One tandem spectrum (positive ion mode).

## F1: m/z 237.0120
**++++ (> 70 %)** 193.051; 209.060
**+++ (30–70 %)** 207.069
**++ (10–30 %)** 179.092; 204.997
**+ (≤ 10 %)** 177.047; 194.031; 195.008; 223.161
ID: Reads as inorganic or metal-containing ion. A better scan would help confirm this. Confidence 0.78. Elutes at 12.7 min.

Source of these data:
Organism or sample type: Homo sapiens
Mass spectrometer: LTQ Orbitrap Velos (Thermo Scientific)
Material: maternal plasma
Data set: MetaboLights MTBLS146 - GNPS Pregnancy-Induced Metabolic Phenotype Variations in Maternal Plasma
Keywords: Homo sapiens
Repository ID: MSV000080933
